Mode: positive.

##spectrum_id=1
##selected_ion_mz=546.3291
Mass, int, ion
70.067, 99, 
86.098, 251, 
120.082, 418, 
129.103, 133, 
132.103, 98, C6H14NO2+
136.077, 217, 
143.118, 219, C7H15N2O+
157.135, 106, C8H17N2O+
159.092, 168, C10H11N2+
171.114, 168, C8H15N2O2+
173.130, 293, C8H17N2O2+
185.166, 128, C10H21N2O+
191.119, 463, C11H15N2O+
199.182, 132, C11H23N2O+
201.124, 369, C9H17N2O3+
213.160, 125, C11H21N2O2+
219.113, 255, C10H13N5O+•
227.175, 111, 
229.120, 136, C10H17N2O4+
229.156, 999, C11H21N2O3+
230.160, 139, 
300.158, 99, C13H22N3O5+
END
Ion C28H44N5O6+, likely [M+H]+ of C28H43N5O6; structure open. Class: Polypeptides. RT = 224 s

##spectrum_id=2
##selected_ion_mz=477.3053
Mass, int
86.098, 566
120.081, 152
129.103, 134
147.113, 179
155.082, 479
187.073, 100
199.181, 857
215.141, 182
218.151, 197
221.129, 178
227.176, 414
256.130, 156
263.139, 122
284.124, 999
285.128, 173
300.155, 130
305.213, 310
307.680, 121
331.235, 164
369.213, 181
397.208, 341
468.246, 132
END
Low-mass fragments fit 147.113 C6H15N2O2+. RT = 217 s

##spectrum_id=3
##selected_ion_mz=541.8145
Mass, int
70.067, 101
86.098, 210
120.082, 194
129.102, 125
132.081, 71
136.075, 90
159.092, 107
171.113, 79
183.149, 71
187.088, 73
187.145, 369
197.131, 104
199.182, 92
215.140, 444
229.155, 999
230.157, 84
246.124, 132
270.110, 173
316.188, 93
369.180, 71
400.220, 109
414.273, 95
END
Low-mass fragments fit 159.092 C10H11N2+, 132.081 C9H10N+. RT = 218 s

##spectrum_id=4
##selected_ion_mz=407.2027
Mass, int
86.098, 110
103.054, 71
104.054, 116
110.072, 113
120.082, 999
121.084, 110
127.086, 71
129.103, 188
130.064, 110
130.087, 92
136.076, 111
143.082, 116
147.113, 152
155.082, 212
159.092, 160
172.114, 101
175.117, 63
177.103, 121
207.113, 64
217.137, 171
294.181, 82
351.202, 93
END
Low-mass fragments fit 159.092 C10H11N2+, 155.082 C7H11N2O2+, 147.113 C6H15N2O2+, 143.082 C6H11N2O2+, 130.087 C6H12NO2+, 103.054 C8H7+. RT = 213 s

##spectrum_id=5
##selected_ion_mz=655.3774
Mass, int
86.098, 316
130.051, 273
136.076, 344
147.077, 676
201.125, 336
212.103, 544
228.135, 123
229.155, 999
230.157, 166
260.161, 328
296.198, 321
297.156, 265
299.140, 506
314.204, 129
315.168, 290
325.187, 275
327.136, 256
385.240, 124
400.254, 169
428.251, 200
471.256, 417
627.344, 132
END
Low-mass fragments fit 147.077 C5H11N2O3+, 130.051 C5H8NO3+. RT = 220 s

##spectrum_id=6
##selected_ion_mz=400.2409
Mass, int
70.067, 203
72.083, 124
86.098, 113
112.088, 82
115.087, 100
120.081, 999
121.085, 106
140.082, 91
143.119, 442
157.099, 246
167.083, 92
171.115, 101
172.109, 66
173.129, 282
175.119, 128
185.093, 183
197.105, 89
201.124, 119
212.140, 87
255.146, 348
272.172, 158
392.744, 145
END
Low-mass fragments fit 173.129 C8H17N2O2+, 172.109 C7H14N3O2+, 167.083 C8H11N2O2+, 143.119 C7H15N2O+, 140.082 C6H10N3O+, 115.087 C5H11N2O+, 112.088 C5H10N3+. RT = 217 s

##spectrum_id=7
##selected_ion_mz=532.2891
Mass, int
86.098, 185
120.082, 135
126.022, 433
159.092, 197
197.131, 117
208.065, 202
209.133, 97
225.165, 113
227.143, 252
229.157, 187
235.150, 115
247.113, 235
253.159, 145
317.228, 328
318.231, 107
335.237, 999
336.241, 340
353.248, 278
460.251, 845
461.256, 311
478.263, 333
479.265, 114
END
Low-mass fragments fit 159.092 C10H11N2+. RT = 216 s

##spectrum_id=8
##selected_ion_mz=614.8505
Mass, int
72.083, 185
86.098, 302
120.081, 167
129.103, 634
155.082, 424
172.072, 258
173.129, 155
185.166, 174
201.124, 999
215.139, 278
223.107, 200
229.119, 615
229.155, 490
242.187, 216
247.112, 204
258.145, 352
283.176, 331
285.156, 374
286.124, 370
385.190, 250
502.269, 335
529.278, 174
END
Low-mass fragments fit 172.072 C6H10N3O3+, 155.082 C7H11N2O2+, 86.098 C5H12N+. RT = 214 s

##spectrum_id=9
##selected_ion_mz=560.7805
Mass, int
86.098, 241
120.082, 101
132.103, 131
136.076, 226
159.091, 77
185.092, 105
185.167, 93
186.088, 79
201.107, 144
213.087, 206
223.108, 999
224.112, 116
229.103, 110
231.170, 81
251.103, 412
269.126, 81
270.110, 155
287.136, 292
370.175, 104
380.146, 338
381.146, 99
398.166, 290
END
Low-mass fragments fit 132.103 C6H14NO2+. RT = 224 s

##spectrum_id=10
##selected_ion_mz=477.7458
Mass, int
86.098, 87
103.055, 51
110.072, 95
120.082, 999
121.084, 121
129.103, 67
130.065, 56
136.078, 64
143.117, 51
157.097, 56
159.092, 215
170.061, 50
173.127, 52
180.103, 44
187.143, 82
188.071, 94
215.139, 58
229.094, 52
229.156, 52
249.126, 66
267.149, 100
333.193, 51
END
Low-mass fragments fit 159.092 C10H11N2+, 110.072 C5H8N3+, 103.055 C8H7+. RT = 215 s

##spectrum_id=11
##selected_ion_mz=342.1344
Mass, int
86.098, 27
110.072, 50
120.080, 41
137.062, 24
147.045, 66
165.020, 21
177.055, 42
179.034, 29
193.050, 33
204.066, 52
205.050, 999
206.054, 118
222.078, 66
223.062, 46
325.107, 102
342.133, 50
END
The ion is C19H20NO5+. RT = 218 s

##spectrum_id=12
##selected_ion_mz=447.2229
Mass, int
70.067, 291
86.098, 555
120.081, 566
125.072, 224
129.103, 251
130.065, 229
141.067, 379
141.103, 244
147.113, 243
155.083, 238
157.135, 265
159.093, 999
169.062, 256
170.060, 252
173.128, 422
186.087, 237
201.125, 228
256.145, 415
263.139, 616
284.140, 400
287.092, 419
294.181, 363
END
Low-mass fragments fit 159.093 C10H11N2+, 157.135 C8H17N2O+, 155.083 C7H11N2O2+, 141.067 C6H9N2O2+, 130.065 C9H8N+, 125.072 C6H9N2O+. RT = 216 s

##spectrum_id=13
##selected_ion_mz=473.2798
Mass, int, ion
70.067, 138, 
86.098, 124, 
120.082, 999, 
143.119, 623, C7H15N2O+
157.098, 185, C7H13N2O2+
167.082, 131, C8H11N2O2+
171.114, 271, C8H15N2O2+
172.115, 147, 
173.128, 153, C8H17N2O2+
175.120, 231, C6H15N4O2+
185.092, 325, C8H13N2O3+
201.125, 141, C9H17N2O3+
215.115, 126, C8H15N4O3+
217.136, 219, 
229.155, 544, C11H21N2O3+
280.166, 118, C14H22N3O3+
298.176, 186, 
314.183, 133, C19H26N2S+•
314.694, 362, 
315.196, 148, C20H27O3+
331.209, 186, C19H29N3S+•
444.294, 163, 
END
Ion C22H41N4O5S+, likely [M+H]+ of C22H40N4O5S; structure open. This scan alone may not settle the call. RT = 212 s

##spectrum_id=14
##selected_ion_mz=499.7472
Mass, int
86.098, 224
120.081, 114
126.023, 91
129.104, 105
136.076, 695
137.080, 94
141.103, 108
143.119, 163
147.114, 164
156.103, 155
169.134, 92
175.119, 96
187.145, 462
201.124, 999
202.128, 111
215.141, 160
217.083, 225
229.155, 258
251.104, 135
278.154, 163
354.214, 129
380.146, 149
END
Low-mass fragments fit 156.103 C8H14NO2+, 147.114 C6H15N2O2+, 143.119 C7H15N2O+, 141.103 C7H13N2O+. RT = 219 s

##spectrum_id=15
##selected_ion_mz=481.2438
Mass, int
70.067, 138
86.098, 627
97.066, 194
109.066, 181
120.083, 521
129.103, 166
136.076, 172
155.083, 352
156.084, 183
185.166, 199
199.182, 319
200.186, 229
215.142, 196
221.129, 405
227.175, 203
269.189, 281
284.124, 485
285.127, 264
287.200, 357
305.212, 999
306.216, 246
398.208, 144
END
Mass differences fit C6H8O6 to 305.212. Low-mass fragments fit 155.083 C7H11N2O2+, 109.066 C7H9O+. RT = 218 s

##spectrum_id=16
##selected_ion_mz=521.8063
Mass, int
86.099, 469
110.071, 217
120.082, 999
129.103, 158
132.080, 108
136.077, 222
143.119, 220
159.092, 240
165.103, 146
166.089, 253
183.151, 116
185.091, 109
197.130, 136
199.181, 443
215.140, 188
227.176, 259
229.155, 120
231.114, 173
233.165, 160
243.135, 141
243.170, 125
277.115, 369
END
Low-mass fragments fit 143.119 C7H15N2O+, 110.071 C5H8N3+. RT = 220 s

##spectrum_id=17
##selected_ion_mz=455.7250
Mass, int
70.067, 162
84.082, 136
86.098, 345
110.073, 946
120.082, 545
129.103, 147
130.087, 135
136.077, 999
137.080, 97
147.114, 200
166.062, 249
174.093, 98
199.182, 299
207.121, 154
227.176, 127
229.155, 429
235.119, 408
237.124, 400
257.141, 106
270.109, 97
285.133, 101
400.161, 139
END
No annotation. RT = 222 s

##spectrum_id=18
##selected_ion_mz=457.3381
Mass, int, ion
72.083, 122, 
86.098, 864, 
110.072, 965, C5H8N3+
120.081, 544, 
129.104, 170, 
130.087, 123, C6H12NO2+
136.077, 999, 
147.113, 133, C6H15N2O2+
166.062, 181, C7H8N3O2+
183.151, 166, C10H19N2O+
185.166, 787, C10H21N2O+
199.182, 676, C11H23N2O+
213.160, 299, C11H21N2O2+
225.100, 116, C9H13N4O3+
227.176, 337, C12H23N2O2+
231.172, 179, C11H23N2O3+
235.119, 343, C11H15N4O2+
237.123, 415, 
245.187, 306, C12H25N2O3+
257.140, 167, C13H21O5+
285.137, 116, 
400.162, 126, 
END
Ion C23H45N4O5+, likely [M+H]+ of C23H44N4O5; structure open. RT = 227 s

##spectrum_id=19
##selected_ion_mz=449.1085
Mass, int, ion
86.098, 42, 
120.082, 39, 
129.104, 23, 
130.066, 36, 
143.118, 27, 
147.045, 200, C9H7O2+
148.047, 24, 
153.019, 350, C7H5O4+
159.091, 72, 
170.061, 32, 
273.076, 999, C15H13O5+
274.080, 166, 
275.083, 25, 
END
The ion is C21H21O11+. Class: Flavonoids. This scan alone may not settle the call. RT = 213 s

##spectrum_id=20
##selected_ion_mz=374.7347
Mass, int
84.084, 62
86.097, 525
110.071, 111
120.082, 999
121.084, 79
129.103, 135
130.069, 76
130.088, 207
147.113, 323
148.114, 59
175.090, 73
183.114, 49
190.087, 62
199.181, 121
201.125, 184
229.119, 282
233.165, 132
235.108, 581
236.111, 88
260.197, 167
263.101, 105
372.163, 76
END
Low-mass fragments fit 147.113 C6H15N2O2+, 86.097 C5H12N+. RT = 222 s

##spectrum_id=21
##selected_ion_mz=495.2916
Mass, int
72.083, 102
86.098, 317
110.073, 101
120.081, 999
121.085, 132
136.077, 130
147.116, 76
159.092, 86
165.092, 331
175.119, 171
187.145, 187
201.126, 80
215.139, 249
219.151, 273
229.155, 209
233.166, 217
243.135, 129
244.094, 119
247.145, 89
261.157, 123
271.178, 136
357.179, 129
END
Low-mass fragments fit 165.092 C10H13O2+, 159.092 C10H11N2+. RT = 221 s

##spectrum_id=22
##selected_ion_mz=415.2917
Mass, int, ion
86.098, 756, 
110.073, 288, C5H8N3+
120.082, 253, 
129.102, 173, 
130.066, 88, C9H8N+
132.083, 95, 
132.101, 95, 
136.076, 98, 
143.120, 999, C7H15N2O+
144.084, 125, 
144.121, 92, 
159.093, 588, C10H11N2+
160.096, 77, 
166.062, 73, C7H8N3O2+
170.060, 190, C11H8NO+
171.114, 235, C8H15N2O2+
186.129, 119, C13H16N+
187.084, 165, C6H11N4O3+
199.185, 159, 
213.136, 76, C9H17N4O2+
245.185, 146, 
258.161, 169, 
END
Ion C20H39N4O5+, likely [M+H]+ of C20H38N4O5; structure open. RT = 226 s

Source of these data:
Organism: Mus musculus
MS platform: impact
Method: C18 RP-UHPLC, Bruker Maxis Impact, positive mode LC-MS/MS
Keywords: GNPS, Metabolomics, mus musculus
